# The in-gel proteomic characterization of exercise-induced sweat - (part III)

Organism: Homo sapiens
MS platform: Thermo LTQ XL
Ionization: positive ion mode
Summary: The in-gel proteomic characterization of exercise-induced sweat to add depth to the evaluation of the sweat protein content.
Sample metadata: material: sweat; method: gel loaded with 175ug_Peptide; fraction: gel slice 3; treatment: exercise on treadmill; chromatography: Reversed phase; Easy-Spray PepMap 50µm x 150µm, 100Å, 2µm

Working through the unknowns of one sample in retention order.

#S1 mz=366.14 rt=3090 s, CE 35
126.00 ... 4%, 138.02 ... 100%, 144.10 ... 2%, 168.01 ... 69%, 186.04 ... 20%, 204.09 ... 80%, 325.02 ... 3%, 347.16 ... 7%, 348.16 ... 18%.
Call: Tentatively Glycan Lacto-N-biose, CC(=O)NC1C(O)OC(CO)C(O)C1OC1OC(CO)C(O)C(O)C1O or a related isomer (C14H25NO11, [M+H-H2O]+). This spectrum alone may not be enough to confirm it. Confidence 0.63.
Ranked candidates for C14H25NO11 [M+H-H2O]+: Glycan Lacto-N-biose, CC(=O)NC1C(O)OC(CO)C(O)C1OC1OC(CO)C(O)C(O)C1O 0.14; Gal.beta.1-4GlcNAc, CC(=O)NC1C(O)OC(CO)C(OC2OC(CO)C(O)C(O)C2O)C1O 0.05; GlcNAcbeta1-3Galbeta, CC(=O)NC1C(OC2C(O)C(O)OC(CO)C2O)OC(CO)C(O)C1O 0.03; beta-Galp-(1->6)-GlcNAcp, CC(=O)NC1C(O)OC(COC2OC(CO)C(O)C(O)C2O)C(O)C1O 0.03; beta-GalNAc-(1->4)-Gal, CC(=O)NC1C(OC2C(CO)OC(O)C(O)C2O)OC(CO)C(O)C1O 0.03; not listed 0.72

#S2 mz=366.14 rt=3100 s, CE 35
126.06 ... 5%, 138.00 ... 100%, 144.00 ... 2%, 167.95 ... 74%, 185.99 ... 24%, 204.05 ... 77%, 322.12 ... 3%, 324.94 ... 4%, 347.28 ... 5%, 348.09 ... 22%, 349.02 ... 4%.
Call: Ion formula probably C14H24NO10+. This spectrum alone may not be enough to confirm it.

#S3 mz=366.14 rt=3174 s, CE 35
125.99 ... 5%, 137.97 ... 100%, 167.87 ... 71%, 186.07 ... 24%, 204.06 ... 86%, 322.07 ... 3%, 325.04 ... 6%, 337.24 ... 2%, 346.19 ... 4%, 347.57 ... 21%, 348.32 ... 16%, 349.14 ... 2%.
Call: Ion formula probably C14H24NO10+. This spectrum alone may not be enough to confirm it.

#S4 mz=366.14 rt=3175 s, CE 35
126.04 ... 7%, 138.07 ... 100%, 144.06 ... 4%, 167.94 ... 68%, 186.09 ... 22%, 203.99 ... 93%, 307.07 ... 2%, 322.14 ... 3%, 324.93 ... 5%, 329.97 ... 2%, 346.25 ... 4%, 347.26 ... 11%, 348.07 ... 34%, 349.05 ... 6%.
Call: Ion formula probably C14H24NO10+. This spectrum alone may not be enough to confirm it.

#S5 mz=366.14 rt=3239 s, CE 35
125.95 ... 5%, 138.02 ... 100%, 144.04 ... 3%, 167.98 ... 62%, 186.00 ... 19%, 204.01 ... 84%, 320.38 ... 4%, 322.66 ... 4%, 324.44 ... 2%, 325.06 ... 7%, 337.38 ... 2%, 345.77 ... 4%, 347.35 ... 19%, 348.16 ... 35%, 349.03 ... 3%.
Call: Tentatively Glycan Lacto-N-biose, CC(=O)NC1C(O)OC(CO)C(O)C1OC1OC(CO)C(O)C(O)C1O or a related isomer (C14H25NO11, [M+H-H2O]+). This spectrum alone may not be enough to confirm it. Confidence 0.67.
Ranked candidates for C14H25NO11 [M+H-H2O]+: Glycan Lacto-N-biose, CC(=O)NC1C(O)OC(CO)C(O)C1OC1OC(CO)C(O)C(O)C1O 0.14; Gal.beta.1-4GlcNAc, CC(=O)NC1C(O)OC(CO)C(OC2OC(CO)C(O)C(O)C2O)C1O 0.05; GlcNAcbeta1-3Galbeta, CC(=O)NC1C(OC2C(O)C(O)OC(CO)C2O)OC(CO)C(O)C1O 0.03; beta-Galp-(1->6)-GlcNAcp, CC(=O)NC1C(O)OC(COC2OC(CO)C(O)C(O)C2O)C(O)C1O 0.03; beta-GalNAc-(1->4)-Gal, CC(=O)NC1C(OC2C(CO)OC(O)C(O)C2O)OC(CO)C(O)C1O 0.03; not listed 0.72

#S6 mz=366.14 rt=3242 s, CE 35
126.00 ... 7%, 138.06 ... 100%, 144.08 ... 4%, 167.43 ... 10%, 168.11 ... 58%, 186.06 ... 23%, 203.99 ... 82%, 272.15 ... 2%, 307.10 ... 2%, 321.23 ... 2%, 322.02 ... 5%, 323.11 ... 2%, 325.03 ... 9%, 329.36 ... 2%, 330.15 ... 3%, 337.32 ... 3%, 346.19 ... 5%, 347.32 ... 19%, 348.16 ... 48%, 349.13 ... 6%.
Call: Ion formula probably C14H24NO10+. This spectrum alone may not be enough to confirm it.

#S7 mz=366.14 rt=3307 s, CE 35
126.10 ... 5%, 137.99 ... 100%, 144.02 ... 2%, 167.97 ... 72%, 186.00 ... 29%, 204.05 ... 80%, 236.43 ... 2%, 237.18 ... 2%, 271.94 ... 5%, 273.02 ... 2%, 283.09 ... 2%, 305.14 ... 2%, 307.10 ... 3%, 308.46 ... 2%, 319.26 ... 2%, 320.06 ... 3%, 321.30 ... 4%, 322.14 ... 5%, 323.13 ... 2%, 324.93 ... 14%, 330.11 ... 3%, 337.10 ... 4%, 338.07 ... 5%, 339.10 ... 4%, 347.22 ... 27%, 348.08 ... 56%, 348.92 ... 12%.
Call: Ion formula probably C14H24NO10+. This spectrum alone may not be enough to confirm it.

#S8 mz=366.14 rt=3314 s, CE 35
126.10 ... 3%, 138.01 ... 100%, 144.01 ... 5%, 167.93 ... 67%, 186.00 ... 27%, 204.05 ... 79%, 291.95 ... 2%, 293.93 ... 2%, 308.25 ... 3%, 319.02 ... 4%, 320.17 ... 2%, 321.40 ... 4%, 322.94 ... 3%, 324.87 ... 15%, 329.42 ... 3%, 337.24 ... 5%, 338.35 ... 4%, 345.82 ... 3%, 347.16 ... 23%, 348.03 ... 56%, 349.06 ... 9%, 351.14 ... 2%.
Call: Ion formula probably C14H24NO10+. This spectrum alone may not be enough to confirm it.

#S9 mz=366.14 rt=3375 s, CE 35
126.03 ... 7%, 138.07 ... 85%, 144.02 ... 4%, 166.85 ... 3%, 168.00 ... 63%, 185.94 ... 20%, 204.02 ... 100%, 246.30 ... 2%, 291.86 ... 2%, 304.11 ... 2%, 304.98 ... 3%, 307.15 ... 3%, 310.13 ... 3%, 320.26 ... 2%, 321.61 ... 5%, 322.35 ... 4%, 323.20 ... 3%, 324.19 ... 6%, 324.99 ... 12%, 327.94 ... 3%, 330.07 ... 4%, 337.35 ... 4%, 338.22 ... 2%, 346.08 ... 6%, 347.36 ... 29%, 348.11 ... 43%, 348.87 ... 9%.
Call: Tentatively Glycan Lacto-N-biose, CC(=O)NC1C(O)OC(CO)C(O)C1OC1OC(CO)C(O)C(O)C1O or a related isomer (C14H25NO11, [M+H-H2O]+). This spectrum alone may not be enough to confirm it. Confidence 0.56.
Ranked candidates for C14H25NO11 [M+H-H2O]+: Glycan Lacto-N-biose, CC(=O)NC1C(O)OC(CO)C(O)C1OC1OC(CO)C(O)C(O)C1O 0.13; Gal.beta.1-4GlcNAc, CC(=O)NC1C(O)OC(CO)C(OC2OC(CO)C(O)C(O)C2O)C1O 0.04; GlcNAcbeta1-3Galbeta, CC(=O)NC1C(OC2C(O)C(O)OC(CO)C2O)OC(CO)C(O)C1O 0.03; beta-Galp-(1->6)-GlcNAcp, CC(=O)NC1C(O)OC(COC2OC(CO)C(O)C(O)C2O)C(O)C1O 0.03; not listed 0.77

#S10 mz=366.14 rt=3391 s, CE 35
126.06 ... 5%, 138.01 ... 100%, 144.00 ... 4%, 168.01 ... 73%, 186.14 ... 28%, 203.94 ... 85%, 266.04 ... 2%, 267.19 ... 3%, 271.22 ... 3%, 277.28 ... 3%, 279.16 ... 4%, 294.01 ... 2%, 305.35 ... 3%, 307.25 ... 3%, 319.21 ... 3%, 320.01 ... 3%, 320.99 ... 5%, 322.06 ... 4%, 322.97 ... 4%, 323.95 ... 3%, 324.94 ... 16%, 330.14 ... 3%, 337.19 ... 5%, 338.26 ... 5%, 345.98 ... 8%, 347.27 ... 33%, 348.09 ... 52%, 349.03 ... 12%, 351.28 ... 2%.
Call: Ion formula probably C14H24NO10+. This spectrum alone may not be enough to confirm it.

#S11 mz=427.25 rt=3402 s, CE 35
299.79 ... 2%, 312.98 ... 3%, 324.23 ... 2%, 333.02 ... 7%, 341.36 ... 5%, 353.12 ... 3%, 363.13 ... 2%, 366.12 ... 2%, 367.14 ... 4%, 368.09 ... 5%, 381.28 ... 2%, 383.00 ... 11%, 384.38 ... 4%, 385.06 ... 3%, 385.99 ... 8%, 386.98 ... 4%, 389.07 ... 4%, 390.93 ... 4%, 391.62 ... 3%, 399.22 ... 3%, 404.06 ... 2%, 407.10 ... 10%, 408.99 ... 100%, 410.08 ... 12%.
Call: Ion formula probably C26H35O5+. This spectrum alone may not be enough to confirm it.

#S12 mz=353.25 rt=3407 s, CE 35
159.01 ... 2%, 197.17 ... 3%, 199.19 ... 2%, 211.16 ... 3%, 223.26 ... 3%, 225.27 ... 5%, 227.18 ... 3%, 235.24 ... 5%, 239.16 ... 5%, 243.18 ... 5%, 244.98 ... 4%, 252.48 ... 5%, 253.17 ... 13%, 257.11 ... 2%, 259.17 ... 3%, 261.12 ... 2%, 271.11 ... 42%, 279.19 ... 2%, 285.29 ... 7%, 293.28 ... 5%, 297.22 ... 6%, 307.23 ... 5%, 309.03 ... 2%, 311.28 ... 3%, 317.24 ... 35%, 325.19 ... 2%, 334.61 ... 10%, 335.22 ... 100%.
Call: Ion formula probably C24H33O2+. This spectrum alone may not be enough to confirm it.

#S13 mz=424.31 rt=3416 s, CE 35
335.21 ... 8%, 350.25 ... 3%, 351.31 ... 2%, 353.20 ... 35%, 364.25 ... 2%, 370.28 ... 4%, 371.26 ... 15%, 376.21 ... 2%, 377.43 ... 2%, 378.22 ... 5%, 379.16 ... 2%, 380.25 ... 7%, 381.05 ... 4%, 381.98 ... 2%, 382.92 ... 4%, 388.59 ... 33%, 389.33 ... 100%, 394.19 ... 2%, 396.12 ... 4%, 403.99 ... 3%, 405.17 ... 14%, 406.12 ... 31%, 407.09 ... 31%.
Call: Ion formula probably C24H42NO5+. This spectrum alone may not be enough to confirm it.

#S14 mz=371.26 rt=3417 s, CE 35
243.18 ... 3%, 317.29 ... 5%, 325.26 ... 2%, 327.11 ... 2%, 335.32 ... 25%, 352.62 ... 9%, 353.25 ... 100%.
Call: Tentatively 7-Ketodeoxycholic acid, CC(CCC(=O)O)C1CCC2C3C(=O)CC4CC(O)CCC4(C)C3CC(O)C12C or a related isomer (C24H38O5, [M+H-2H2O]+). This spectrum alone may not be enough to confirm it. Confidence 0.51.
Ranked candidates for C24H38O5 [M+H-2H2O]+: 7-Ketodeoxycholic acid, CC(CCC(=O)O)C1CCC2C3C(=O)CC4CC(O)CCC4(C)C3CC(O)C12C 0.39; not listed 0.61

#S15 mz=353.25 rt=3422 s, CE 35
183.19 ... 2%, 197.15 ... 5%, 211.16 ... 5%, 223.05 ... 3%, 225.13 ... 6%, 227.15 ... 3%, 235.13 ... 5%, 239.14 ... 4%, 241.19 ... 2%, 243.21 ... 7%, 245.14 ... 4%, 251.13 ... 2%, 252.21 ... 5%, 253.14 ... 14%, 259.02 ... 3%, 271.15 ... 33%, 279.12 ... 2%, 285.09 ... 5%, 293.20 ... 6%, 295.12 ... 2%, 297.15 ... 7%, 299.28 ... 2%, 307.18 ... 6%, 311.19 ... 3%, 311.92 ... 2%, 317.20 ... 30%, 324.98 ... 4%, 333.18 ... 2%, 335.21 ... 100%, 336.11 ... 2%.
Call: Ion formula probably C24H33O2+. This spectrum alone may not be enough to confirm it.

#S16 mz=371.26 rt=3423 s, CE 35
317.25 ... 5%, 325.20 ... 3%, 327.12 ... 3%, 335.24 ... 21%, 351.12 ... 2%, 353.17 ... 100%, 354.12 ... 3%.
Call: Ion formula probably C24H35O3+. This spectrum alone may not be enough to confirm it.
